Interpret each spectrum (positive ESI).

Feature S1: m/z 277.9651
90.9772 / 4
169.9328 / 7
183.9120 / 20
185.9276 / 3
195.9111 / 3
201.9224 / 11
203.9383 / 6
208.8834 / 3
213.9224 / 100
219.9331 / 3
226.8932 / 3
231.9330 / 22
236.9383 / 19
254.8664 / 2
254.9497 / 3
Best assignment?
Likely inorganic or metal-containing ion. Retention time: 3.4 min.

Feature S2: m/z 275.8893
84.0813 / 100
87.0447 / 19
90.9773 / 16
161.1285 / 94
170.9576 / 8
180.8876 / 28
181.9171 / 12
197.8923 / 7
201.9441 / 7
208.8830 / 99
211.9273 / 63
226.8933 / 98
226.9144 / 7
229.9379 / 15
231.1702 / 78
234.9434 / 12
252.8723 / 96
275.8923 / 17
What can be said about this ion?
Likely inorganic or metal-containing ion. Retention time: 3.4 min.

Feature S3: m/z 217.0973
80.9484 / 22
90.9771 / 8
100.0397 / 100 (C4H6NO2+)
118.0653 / 43 (C8H8N+ (loss of C4H5NO2))
130.0652 / 22 (C9H8N+ (loss of C3H5NO2))
150.9729 / 3
157.0760 / 33 (C10H9N2+ (loss of C2H4O2))
158.0600 / 32 (C10H8NO+ (loss of C2H5NO))
171.0918 / 8 (C11H11N2+ (loss of CH2O2))
175.0865 / 73 (C10H11N2O+ (loss of C2H2O))
199.0868 / 5 (C12H11N2O+ (loss of H2O))
217.0968 / 6 (C12H13N2O2+ (precursor))
Annotation?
Tentatively N-Acetyl-beta-oxotryptamine, CC(=O)NCC(=O)c1c[nH]c2ccccc12 (C12H12N2O2, [M+H]+). Retention time: 3.8 min.
Structure candidates for C12H12N2O2 [M+H]+, most likely first: 70% N-Acetyl-beta-oxotryptamine, CC(=O)NCC(=O)c1c[nH]c2ccccc12 | 4% N-[(1S)-1-(1H-indol-3-yl)-2-oxoethyl]acetamide, CC(=O)NC(C=O)c1c[nH]c2ccccc12 | 26% none of these

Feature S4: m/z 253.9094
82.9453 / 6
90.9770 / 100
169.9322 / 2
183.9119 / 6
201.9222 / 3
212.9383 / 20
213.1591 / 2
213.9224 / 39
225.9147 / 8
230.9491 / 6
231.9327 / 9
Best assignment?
Likely inorganic or metal-containing ion. Retention time: 3.8 min.

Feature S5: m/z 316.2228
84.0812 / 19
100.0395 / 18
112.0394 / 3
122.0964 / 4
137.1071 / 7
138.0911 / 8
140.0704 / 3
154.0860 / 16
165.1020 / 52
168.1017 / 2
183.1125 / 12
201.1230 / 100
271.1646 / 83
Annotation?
Neutral losses: C2H7N to 271.1646. Formula candidates: C15H30N3O4+ (score 0.81, explains 100%). The first would be C15H29N3O4 as [M+H]+. If C15H30N3O4+: fragments: 271.1646 C13H23N2O4+, 201.1230 C9H17N2O3+, 183.1125 C9H15N2O2+, 165.1020 C9H13N2O+, 154.0860 C8H12NO2+, 138.0911 C8H12NO+, 137.1071 C8H13N2+, 122.0964 C8H12N+, 100.0395 C4H6NO2+, 84.0812 C5H10N+. Retention time: 3.9 min.

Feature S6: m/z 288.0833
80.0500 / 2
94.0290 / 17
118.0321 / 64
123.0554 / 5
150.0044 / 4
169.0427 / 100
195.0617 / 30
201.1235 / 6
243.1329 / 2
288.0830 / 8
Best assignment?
Formula candidates: C11H18N3O2S2+ (score 0.65, explains 87%). The first would be C11H17N3O2S2 as [M+H]+. If C11H18N3O2S2+: main product ions: 195.0617 C6H15N2OS2+, 169.0427 C7H9N2OS+, 150.0044 C4H8NOS2+, 123.0554 C6H7N2O+, 118.0321 C4H8NOS+, 94.0290 C5H4NO+. Retention time: 4.0 min.

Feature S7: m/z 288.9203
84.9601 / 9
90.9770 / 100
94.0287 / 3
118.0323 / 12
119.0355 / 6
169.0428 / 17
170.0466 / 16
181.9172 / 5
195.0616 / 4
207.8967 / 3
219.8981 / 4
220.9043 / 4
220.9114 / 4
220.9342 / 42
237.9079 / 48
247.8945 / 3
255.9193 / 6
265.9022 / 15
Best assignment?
Likely inorganic or metal-containing ion. Retention time: 4.1 min.

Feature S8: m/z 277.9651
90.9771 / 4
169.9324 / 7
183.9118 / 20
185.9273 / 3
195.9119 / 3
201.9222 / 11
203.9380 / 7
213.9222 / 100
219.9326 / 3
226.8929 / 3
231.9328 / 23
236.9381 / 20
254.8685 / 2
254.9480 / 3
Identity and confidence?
Likely inorganic or metal-containing ion. Retention time: 4.1 min.

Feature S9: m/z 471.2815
84.0813 / 17 (C5H10N+)
100.0396 / 10 (C4H6NO2+)
102.0917 / 16 (C5H12NO+)
112.0397 / 2
122.0965 / 3
137.1076 / 2
138.0912 / 4
154.0864 / 8 (C8H12NO2+)
165.1022 / 13 (C9H13N2O+)
172.1333 / 16 (C9H18NO2+)
183.1133 / 4 (C9H15N2O2+)
201.1233 / 100 (C9H17N2O3+)
271.1650 / 64 (C13H23N2O4+)
283.1281 / 5
Identity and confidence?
Tentative composition C22H39N4O7+. Retention time: 4.2 min.

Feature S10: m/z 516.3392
84.0813 / 14 (C5H10N+)
100.0398 / 9 (C4H6NO2+)
102.0917 / 14 (C5H12NO+)
154.0856 / 5
165.1024 / 14 (C9H13N2O+)
172.1333 / 11 (C9H18NO2+)
183.1127 / 3
201.1233 / 100 (C9H17N2O3+)
223.9493 / 2
271.1649 / 93 (C13H23N2O4+)
283.1289 / 6 (C13H19N2O5+)
471.2787 / 2
What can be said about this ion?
C24H46N5O7+; most likely C24H45N5O7 as [M+H]+. No structure assigned. Class: Fatty Acyls. Retention time: 4.2 min.
Structure candidates for C24H45N5O7 [M+H]+, most likely first: 15% CCCC(=O)N(O)CCCCCNC(=O)CCC(=O)N(O)CCCCCNC(=O)CCC(=O)NCC (in silico) | 85% none of these

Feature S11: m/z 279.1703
84.0813 / 92 (C5H10N+)
85.0890 / 2
86.0969 / 3
91.0546 / 77 (C7H7+ benzyl/tropylium)
102.0916 / 24 (C5H12NO+)
114.0915 / 4
126.0914 / 3
128.1070 / 3
160.0790 / 2
161.1283 / 100 (C7H17N2O2+)
214.9224 / 3
279.1700 / 17 (C15H23N2O3+ (precursor))
What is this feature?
[M+H]+ of C15H22N2O3, probably N-(5-acetamidopentyl)-N-hydroxy-2-phenylacetamide, CC(=O)NCCCCCN(O)C(=O)Cc1ccccc1. Class: Benzene and substituted derivatives. Retention time: 4.2 min.
Structure candidates for C15H22N2O3 [M+H]+, most likely first: 74% N-(5-acetamidopentyl)-N-hydroxy-2-phenylacetamide, CC(=O)NCCCCCN(O)C(=O)Cc1ccccc1 | 26% none of these

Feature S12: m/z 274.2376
83.0223 / 7
105.0703 / 30 (C8H9+)
107.0859 / 60 (C8H11+)
118.8859 / 6
119.0856 / 7 (C9H11+)
123.0816 / 7 (C8H11O+)
133.1011 / 21 (C10H13+)
135.1168 / 27 (C10H15+)
175.1482 / 61 (C13H19+ (loss of C2H13NO3))
193.1585 / 100 (C13H21O+ (loss of C2H11NO2))
194.9404 / 8
206.8876 / 7
209.9507 / 7
211.1693 / 76 (C13H23O2+ (loss of C2H9NO))
213.9218 / 9
224.8978 / 10
250.8772 / 7
274.2376 / 21 (C15H32NO3+ (precursor))
Best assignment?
C15H32NO3+; most likely C15H28O3 as [M+NH4]+. No structure assigned. Retention time: 4.3 min.

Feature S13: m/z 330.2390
84.0813 / 11 (C5H10N+)
84.9601 / 2
85.0653 / 4 (C5H9O+)
90.9771 / 4
98.9846 / 3
100.0396 / 12 (C4H6NO2+)
112.0395 / 2
122.0965 / 2
137.1072 / 5 (C8H13N2+)
138.0912 / 6 (C8H12NO+)
140.0705 / 2
154.0861 / 12 (C8H12NO2+)
165.1021 / 33 (C9H13N2O+)
183.1126 / 9 (C9H15N2O2+)
201.1233 / 100 (C9H17N2O3+)
237.9080 / 12
265.9029 / 11
285.1805 / 53 (C14H25N2O4+ (loss of C2H7N))
Which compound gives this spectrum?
Tentative composition C16H32N3O4+. Retention time: 4.4 min.

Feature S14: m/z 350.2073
91.0546 / 93 (C7H7+)
123.0917 / 10 (C7H11N2+)
124.0757 / 4
140.0704 / 11 (C7H10NO2+)
151.0864 / 21 (C8H11N2O+)
154.0860 / 8 (C8H12NO2+)
169.0969 / 11 (C8H13N2O2+)
187.1075 / 100 (C8H15N2O3+)
305.1491 / 71 (C16H21N2O4+ (loss of C2H7N))
Which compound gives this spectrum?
Tentative composition C18H28N3O4+. Retention time: 4.4 min.

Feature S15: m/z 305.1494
88.0761 / 2
91.0546 / 100 (C7H7+)
100.0396 / 4 (C4H6NO2+)
112.0394 / 3
123.0917 / 12 (C7H11N2+)
124.0757 / 4
140.0705 / 13 (C7H10NO2+)
151.0864 / 14 (C8H11N2O+)
154.0861 / 12 (C8H12NO2+)
169.0969 / 5 (C8H13N2O2+)
187.1075 / 80 (C8H15N2O3+)
253.8799 / 2
263.8988 / 2
305.1491 / 11 (C16H21N2O4+ (precursor))
What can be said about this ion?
C16H21N2O4+; most likely C16H20N2O4 as [M+H]+. No structure assigned. Retention time: 4.4 min.

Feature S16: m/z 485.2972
84.0813 / 12 (C5H10N+)
85.0651 / 3
100.0398 / 12 (C4H6NO2+)
102.0918 / 10 (C5H12NO+)
112.0393 / 3
138.0910 / 2
154.0862 / 8 (C8H12NO2+)
165.1024 / 8 (C9H13N2O+)
186.1485 / 8 (C10H20NO2+)
201.1233 / 100 (C9H17N2O3+)
205.1924 / 2
280.8612 / 2
283.1278 / 4
285.1807 / 49 (C14H25N2O4+)
317.3654 / 2
402.9394 / 2
What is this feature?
Tentative composition C23H41N4O7+. Retention time: 4.5 min.

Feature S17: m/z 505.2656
84.0813 / 6 (C5H10N+)
88.0762 / 52 (C4H10NO+)
91.0547 / 83 (C7H7+)
100.0395 / 8 (C4H6NO2+)
102.0916 / 4 (C5H12NO+)
123.0914 / 5 (C7H11N2+)
124.0754 / 5 (C7H10NO+)
140.0712 / 4 (C7H10NO2+)
151.0866 / 6 (C8H11N2O+)
154.0862 / 12 (C8H12NO2+)
165.1020 / 4 (C9H13N2O+)
169.0970 / 8 (C8H13N2O2+)
187.1076 / 80 (C8H15N2O3+)
201.1235 / 26 (C9H17N2O3+)
206.1173 / 87 (C12H16NO2+)
283.1277 / 9
305.1496 / 100 (C16H21N2O4+)
319.1640 / 12
What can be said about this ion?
C25H37N4O7+; most likely C25H36N4O7 as [M+H]+. No structure assigned. Retention time: 4.5 min.

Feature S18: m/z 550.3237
88.0762 / 29 (C4H10NO+)
91.0546 / 43 (C7H7+)
100.0396 / 3
102.0916 / 4
123.0915 / 2
140.0704 / 4
151.0864 / 6 (C8H11N2O+)
154.0865 / 7 (C8H12NO2+)
169.0971 / 6 (C8H13N2O2+)
187.1076 / 47 (C8H15N2O3+)
201.1236 / 13 (C9H17N2O3+)
206.1175 / 55 (C12H16NO2+)
283.1279 / 6
305.1492 / 100
319.1647 / 12
505.2642 / 3
Which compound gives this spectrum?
Tentative composition C27H44N5O7+. Retention time: 4.5 min.

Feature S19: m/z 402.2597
80.0501 / 16 (C5H6N+)
107.0858 / 17 (C8H11+)
109.1014 / 23 (C8H13+)
121.1014 / 25 (C9H13+)
125.0347 / 100 (C5H5N2O2+)
149.1324 / 23 (C11H17+)
184.1120 / 15 (C13H14N+)
186.1275 / 28 (C13H16N+)
187.1488 / 15 (C14H19+)
189.1638 / 21 (C14H21+)
191.0816 / 13 (C10H11N2O2+)
199.1353 / 22 (C14H17N+•)
245.1283 / 50
285.2084 / 77
303.2191 / 20
313.1905 / 38 (C19H25N2O2+ (loss of H11NO4))
331.2014 / 39 (C19H27N2O3+ (loss of H9NO3))
349.2122 / 24 (C19H29N2O4+ (loss of 2 H2O + NH3))
Identity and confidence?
[M+NH4]+ of C19H32N2O6; a weak lead is Heronapyrrole B, CC(=CCCC(C)(O)C(O)Cc1c[nH]c([N+](=O)[O-])c1)CCC(O)C(C)(C)O or something close to it. Retention time: 4.6 min.
Structure candidates for C19H32N2O6 [M+NH4]+, most likely first: 26% Heronapyrrole B, CC(=CCCC(C)(O)C(O)Cc1c[nH]c([N+](=O)[O-])c1)CCC(O)C(C)(C)O | 4% CC(=CCc1c[nH]c([N+](=O)[O-])c1)CCC(O)C(C)(O)CCC(O)C(C)(C)O (in silico) | 70% none of these

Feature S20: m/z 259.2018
84.0813 / 40 (C5H10N+)
88.0761 / 18 (C4H10NO+)
95.0860 / 20 (C7H11+)
100.0759 / 7 (C5H10NO+)
102.0918 / 5 (C5H12NO+)
112.0760 / 8 (C6H10NO+)
114.0913 / 14 (C6H12NO+)
117.0168 / 3
130.0862 / 15 (C6H12NO2+)
147.1127 / 100 (C6H15N2O2+)
161.1284 / 36 (C7H17N2O2+ (loss of C6H10O))
194.9405 / 4
212.9518 / 4
225.8845 / 4
235.8713 / 4
259.2014 / 23 (C13H27N2O3+ (precursor))
Annotation?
C13H27N2O3+; most likely C13H26N2O3 as [M+H]+. No structure assigned. Class: Carboxylic acids and derivatives. Retention time: 4.6 min.
Structure candidates for C13H26N2O3 [M+H]+, most likely first: 6% 6-amino-2-(heptanoylamino)hexanoic acid, CCCCCCC(=O)NC(CCCCN)C(=O)O (in silico) | 5% 2-amino-6-(heptanoylamino)hexanoic acid, CCCCCCC(=O)NCCCCC(N)C(=O)O (in silico) | 3% CCC(C)CCC(=O)NC(CCCCN)C(=O)O (in silico) | 86% none of these

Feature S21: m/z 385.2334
107.0857 / 18 (C8H11+)
109.1015 / 18 (C8H13+)
121.1014 / 17 (C9H13+)
125.0346 / 100 (C5H5N2O2+)
158.0959 / 16 (C11H12N+)
184.1116 / 13 (C13H14N+)
186.1276 / 32 (C13H16N+)
187.1483 / 16 (C14H19+)
189.1642 / 15 (C14H21+)
199.1357 / 32 (C14H17N+•)
223.1694 / 13 (C14H23O2+)
233.1291 / 13
245.1282 / 50
285.2083 / 67
303.2199 / 20
313.1905 / 39 (C19H25N2O2+ (loss of H8O4))
331.2013 / 26 (C19H27N2O3+ (loss of 3 H2O))
349.2126 / 24 (C19H29N2O4+ (loss of 2 H2O))
What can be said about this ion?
[M+H]+ of C19H32N2O6; a weak lead is Heronapyrrole B, CC(=CCCC(C)(O)C(O)Cc1c[nH]c([N+](=O)[O-])c1)CCC(O)C(C)(C)O or something close to it. Class: Prenol lipids. Retention time: 4.6 min.
Structure candidates for C19H32N2O6 [M+H]+, most likely first: 26% Heronapyrrole B, CC(=CCCC(C)(O)C(O)Cc1c[nH]c([N+](=O)[O-])c1)CCC(O)C(C)(C)O | 3% CC(=CCc1c[nH]c([N+](=O)[O-])c1)CCC(O)C(C)(O)CCC(O)C(C)(C)O (in silico) | 71% none of these

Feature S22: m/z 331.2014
98.9845 / 52
107.0858 / 16 (C8H11+)
109.1014 / 13 (C8H13+)
121.1014 / 17 (C9H13+)
125.0347 / 100 (C5H5N2O2+)
144.0809 / 13 (C10H10N+)
149.1322 / 12 (C11H17+)
158.0961 / 15 (C11H12N+)
184.1127 / 18 (C13H14N+)
186.1272 / 22 (C13H16N+)
187.1081 / 14 (C8H15N2O3+)
188.1111 / 15
189.1632 / 16 (C14H21+)
199.1353 / 23 (C14H17N+•)
245.1286 / 20 (C14H17N2O2+ (loss of C5H10O))
285.2085 / 32
286.1836 / 21
313.1899 / 14
Best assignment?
Tentative composition C19H27N2O3+. Retention time: 4.6 min.

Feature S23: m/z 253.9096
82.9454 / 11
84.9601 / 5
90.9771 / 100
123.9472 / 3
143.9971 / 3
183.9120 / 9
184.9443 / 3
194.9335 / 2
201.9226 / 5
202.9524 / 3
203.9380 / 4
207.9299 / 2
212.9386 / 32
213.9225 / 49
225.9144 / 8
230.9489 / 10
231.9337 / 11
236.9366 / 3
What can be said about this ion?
Likely inorganic or metal-containing ion. Retention time: 4.6 min.

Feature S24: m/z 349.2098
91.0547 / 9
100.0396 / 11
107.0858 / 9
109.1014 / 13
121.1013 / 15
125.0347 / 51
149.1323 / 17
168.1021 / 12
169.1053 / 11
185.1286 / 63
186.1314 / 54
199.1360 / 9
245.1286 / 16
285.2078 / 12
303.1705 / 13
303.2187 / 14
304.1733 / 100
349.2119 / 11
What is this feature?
Fragments with one fitting formula: 149.1323 C11H17+, 125.0347 C5H5N2O2+, 121.1013 C9H13+, 109.1014 C8H13+, 107.0858 C8H11+, 100.0396 C4H6NO2+, 91.0547 C7H7+. Retention time: 4.6 min.

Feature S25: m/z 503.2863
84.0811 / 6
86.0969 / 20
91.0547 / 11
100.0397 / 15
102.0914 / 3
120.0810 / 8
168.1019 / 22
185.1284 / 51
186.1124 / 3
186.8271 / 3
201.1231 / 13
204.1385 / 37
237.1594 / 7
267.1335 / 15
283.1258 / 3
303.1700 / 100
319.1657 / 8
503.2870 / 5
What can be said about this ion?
Fragments with one fitting formula: 120.0810 C8H10N+, 100.0397 C4H6NO2+, 91.0547 C7H7+, 86.0969 C5H12N+, 84.0811 C5H10N+. Formula candidates: C26H39N4O6+ (score 0.16, explains 92%). Retention time: 4.6 min.

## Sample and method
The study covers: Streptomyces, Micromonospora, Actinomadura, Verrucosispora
Acquired on: Q Exactive
Preparation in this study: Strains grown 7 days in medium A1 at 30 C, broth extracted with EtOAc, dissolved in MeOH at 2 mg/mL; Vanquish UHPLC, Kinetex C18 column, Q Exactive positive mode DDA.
Medium: medium A1
Strain: PTE-084
Material: bacterial culture crude extract
Time: 7 days
Method: Q Exactive, C18, positive mode
Extract: ethyl acetate
Study: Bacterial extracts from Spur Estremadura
